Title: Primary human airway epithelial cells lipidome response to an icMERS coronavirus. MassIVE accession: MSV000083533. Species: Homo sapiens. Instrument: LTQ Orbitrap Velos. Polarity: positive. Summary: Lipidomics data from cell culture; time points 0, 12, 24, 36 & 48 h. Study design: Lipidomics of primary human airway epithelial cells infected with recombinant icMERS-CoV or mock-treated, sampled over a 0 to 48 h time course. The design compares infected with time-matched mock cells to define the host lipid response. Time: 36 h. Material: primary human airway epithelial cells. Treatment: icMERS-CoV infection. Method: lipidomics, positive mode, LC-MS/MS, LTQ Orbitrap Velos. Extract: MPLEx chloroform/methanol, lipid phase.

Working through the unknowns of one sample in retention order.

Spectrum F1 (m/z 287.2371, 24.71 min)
287.2374[1.00] <precursor>
135.0805[0.16] <C9H11O+>
109.1013[0.08] <C8H13+>
177.0677[0.07]
149.0962[0.05] <C10H13O+>
163.1119[0.04] <C11H15O+>
231.1746[0.03] <C16H23O+ (C4H8 lost)>
175.1120[0.03] <C12H15O+>
203.1433[0.03] <C14H19O+ (C6H12 lost)>
189.1275[0.03] <C13H17O+ (C7H14 lost)>
95.0857[0.02] <C7H11+>
161.0962[0.02] <C11H13O+>
165.1638[0.02] <C12H21+>
217.1590[0.02] <C15H21O+ (C5H10 lost)>
107.0494[0.02] <C7H7O+>
269.2263[0.01] <C20H29+ (H2O lost)>
255.2320[0.01]
123.1170[0.01] <C9H15+>
177.1275[0.01] <C12H17O+>
256.2358[0.01]
137.0959[0.01] <C9H13O+>
191.1430[0.01]
245.1901[0.01]
Interpretation: Likely formula C20H30O ([M+H]+, ion C20H31O+).

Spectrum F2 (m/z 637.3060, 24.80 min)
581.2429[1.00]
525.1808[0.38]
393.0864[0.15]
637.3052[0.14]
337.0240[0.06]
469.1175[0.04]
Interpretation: Losses from the precursor: C4H8 to 581.2429. Formula candidates: C29H49O15+ 0.74. Top candidate: [M+H]+ of C29H48O15. If C29H49O15+: fragments: 581.2429 C25H41O15+, 525.1808 C21H33O15+, 469.1175 C17H25O15+, 393.0864 C11H21O15+, 337.0240 C7H13O15+.

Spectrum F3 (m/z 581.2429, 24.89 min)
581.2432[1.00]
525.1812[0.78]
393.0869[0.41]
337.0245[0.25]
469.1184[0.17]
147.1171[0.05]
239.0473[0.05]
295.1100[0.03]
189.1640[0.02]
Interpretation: Losses from the precursor: C4H8 to 525.1812. Fragments with one fitting formula: 147.1171 C11H15+.

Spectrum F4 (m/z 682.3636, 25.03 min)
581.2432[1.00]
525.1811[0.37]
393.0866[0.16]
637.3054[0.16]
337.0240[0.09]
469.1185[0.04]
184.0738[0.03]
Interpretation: Losses from the precursor: C2H7N to 637.3054. Formula candidates: C35H56NO10S+ 0.08.

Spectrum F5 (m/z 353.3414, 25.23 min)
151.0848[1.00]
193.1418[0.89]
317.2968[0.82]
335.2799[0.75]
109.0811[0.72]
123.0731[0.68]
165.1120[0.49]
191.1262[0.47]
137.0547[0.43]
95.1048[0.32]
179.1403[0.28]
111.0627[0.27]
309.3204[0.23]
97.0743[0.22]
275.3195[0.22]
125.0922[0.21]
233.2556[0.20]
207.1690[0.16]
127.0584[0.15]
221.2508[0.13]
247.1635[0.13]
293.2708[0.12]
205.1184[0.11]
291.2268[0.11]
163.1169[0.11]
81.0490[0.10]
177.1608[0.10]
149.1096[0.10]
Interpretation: Composition C23H45O2+; not identified further. This scan alone may not settle the call. Much of the strong signal is not assigned to this ion.

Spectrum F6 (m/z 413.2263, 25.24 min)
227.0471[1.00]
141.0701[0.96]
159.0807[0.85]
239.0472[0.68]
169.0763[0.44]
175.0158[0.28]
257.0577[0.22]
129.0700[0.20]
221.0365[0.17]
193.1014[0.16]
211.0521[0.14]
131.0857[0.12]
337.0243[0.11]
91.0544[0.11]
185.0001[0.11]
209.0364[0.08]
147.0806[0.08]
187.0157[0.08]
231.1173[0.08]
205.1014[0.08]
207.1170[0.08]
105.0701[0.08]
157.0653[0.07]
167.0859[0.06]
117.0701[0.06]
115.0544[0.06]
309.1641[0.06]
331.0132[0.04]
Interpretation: Fragments with one fitting formula: 141.0701 C11H9+, 131.0857 C10H11+, 129.0700 C10H9+, 117.0701 C9H9+, 115.0544 C9H7+, 105.0701 C8H9+, 91.0544 C7H7+.

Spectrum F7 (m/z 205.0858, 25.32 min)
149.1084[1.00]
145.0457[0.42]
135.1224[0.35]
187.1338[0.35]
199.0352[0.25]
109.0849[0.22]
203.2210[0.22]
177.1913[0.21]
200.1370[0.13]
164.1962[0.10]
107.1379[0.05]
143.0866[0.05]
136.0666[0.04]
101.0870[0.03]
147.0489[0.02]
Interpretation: Ion formula probably C12H13O3+. This scan alone may not settle the call. Much of the strong signal is not assigned to this ion.

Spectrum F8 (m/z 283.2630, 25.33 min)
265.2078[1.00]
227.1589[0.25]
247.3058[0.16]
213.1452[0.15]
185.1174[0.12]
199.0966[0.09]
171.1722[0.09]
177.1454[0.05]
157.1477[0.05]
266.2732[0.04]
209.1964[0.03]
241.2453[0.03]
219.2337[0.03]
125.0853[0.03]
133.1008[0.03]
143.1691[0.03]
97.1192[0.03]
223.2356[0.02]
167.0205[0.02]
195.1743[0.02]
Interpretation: Ion formula probably C18H35O2+. Much of the strong signal is not assigned to this ion.

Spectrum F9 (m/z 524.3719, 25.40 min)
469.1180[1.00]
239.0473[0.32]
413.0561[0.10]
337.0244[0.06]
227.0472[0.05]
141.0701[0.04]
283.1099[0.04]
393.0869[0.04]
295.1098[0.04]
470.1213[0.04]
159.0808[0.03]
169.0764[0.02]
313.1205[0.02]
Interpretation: Composition C26H55NO7P+; not identified further. Much of the strong signal is not assigned to this ion.

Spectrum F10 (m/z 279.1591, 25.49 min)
149.0234[1.00] <C8H5O3+>
109.1009[0.02]
Interpretation: Likely formula C16H22O4 ([M+H]+, ion C16H23O4+). Class: Benzene and substituted derivatives.
Possible structures for C16H22O4 [M+H]+ (probability): 0.30 Dibutyl phthalate, CCCCOC(=O)c1ccccc1C(=O)OCCCC | 0.07 Diisobutyl phthalate, CC(C)COC(=O)c1ccccc1C(=O)OCC(C)C | 0.05 MEHP, CCCCC(CC)COC(=O)c1ccccc1C(=O)O | 0.58 none of these

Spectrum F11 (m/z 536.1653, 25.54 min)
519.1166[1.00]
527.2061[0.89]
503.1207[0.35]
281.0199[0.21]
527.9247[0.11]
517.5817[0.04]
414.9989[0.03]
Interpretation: Reads as siloxane background ion. This scan alone may not settle the call.

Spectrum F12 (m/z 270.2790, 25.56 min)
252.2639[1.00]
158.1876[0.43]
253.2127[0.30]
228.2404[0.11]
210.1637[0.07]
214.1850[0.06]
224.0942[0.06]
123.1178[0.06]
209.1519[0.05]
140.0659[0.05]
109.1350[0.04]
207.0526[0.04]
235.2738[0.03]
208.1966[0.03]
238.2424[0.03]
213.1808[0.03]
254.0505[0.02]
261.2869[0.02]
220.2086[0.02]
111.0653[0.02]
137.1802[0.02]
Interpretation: Ion formula probably C17H36NO+. Much of the strong signal is not assigned to this ion.

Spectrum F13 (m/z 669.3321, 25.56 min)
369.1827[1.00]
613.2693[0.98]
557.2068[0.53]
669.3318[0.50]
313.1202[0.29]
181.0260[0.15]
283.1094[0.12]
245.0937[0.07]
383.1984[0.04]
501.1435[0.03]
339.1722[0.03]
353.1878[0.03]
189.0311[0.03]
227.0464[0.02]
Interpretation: Losses from the precursor: C4H8 to 613.2693. Formula candidates: C41H46N2NaO5+ 0.11.

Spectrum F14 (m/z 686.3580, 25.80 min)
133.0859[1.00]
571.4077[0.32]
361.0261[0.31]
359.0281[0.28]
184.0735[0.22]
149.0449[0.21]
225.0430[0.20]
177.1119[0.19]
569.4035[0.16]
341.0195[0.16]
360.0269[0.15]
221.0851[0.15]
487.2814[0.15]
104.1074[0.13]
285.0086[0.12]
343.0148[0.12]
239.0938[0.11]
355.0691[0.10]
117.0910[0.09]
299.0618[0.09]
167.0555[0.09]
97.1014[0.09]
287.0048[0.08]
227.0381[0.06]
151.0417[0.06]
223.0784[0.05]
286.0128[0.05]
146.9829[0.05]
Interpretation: Fragments with one fitting formula: 104.1074 C5H14NO+, 97.1014 C7H13+.

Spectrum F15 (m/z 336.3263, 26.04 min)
336.3266[1.00] <precursor>
319.2999[0.97] <C22H39O+ (NH3 lost)>
301.2892[0.55] <C22H37+ (H2O + NH3 lost)>
95.0857[0.22] <C7H11+>
109.1013[0.18] <C8H13+>
97.1013[0.16] <C7H13+>
123.1170[0.15] <C9H15+>
121.1014[0.11] <C9H13+>
135.1170[0.11] <C10H15+>
114.0914[0.11] <C6H12NO+>
111.1170[0.10] <C8H15+>
128.1070[0.10] <C7H14NO+>
137.1326[0.09] <C10H17+>
149.1327[0.09] <C11H17+>
142.1226[0.08] <C8H16NO+>
161.1324[0.08] <C12H17+>
240.2324[0.07] <C15H30NO+ (C7H12 lost)>
175.1482[0.07] <C13H19+>
100.0759[0.07] <C5H10NO+>
170.1541[0.07] <C10H20NO+>
156.1385[0.06] <C9H18NO+>
133.1013[0.06] <C10H13+>
226.2170[0.06] <C14H28NO+>
147.1170[0.06] <C11H15+>
151.1484[0.06] <C11H19+>
254.2484[0.06] <C16H32NO+ (C6H10 lost)>
184.1694[0.06] <C11H22NO+>
163.1481[0.05] <C12H19+>
Interpretation: Tentatively the lipid FA 22:2 amide (C22H41NO, [M+H]+).

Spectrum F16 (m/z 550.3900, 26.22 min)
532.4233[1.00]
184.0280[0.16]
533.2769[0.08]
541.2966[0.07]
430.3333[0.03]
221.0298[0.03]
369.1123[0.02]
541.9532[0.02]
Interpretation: Composition C28H57NO7P+; not identified further. This scan alone may not settle the call. Much of the strong signal is not assigned to this ion.

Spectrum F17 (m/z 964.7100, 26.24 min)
133.0858[1.00] <C6H13O3+>
177.1119[0.30] <C8H17O4+>
117.0908[0.15] <C6H13O2+>
131.0701[0.09] <C6H11O3+>
97.1012[0.07] <C7H13+>
341.3044[0.06] <C21H41O3+>
221.1379[0.06] <C10H21O5+>
111.1166[0.05] <C8H15+>
175.0959[0.04] <C8H15O4+>
342.3078[0.03]
313.3092[0.03]
115.0753[0.03]
161.1177[0.03]
99.1167[0.02]
125.1315[0.02]
135.1016[0.02]
Interpretation: Likely formula C48H98O17 ([M+NH4]+, ion C48H102NO17+). Class: Organooxygen compounds.
Possible structures for C48H98O17 [M+NH4]+ (probability): 0.47 CCCCCCCCCCCCCCCCOCCOCCOCCOCCOCCOCCOCCOCCOCCOCCOCCOCCOCCOCCOCCOCCO | 0.53 none of these

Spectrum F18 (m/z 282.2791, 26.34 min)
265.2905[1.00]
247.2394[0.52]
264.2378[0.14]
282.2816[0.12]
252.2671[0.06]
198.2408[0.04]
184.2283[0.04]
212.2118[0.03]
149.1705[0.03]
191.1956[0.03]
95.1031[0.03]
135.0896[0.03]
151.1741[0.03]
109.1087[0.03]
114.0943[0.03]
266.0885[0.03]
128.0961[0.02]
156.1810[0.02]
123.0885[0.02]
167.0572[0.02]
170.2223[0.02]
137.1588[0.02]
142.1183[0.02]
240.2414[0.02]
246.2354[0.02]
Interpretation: Ion formula probably C18H36NO+. Much of the strong signal is not assigned to this ion.

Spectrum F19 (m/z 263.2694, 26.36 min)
132.1382[1.00] <C7H18NO+>
245.2261[0.04]
105.0335[0.03]
109.1011[0.02]
Interpretation: Ion formula probably C14H35N2O2+.
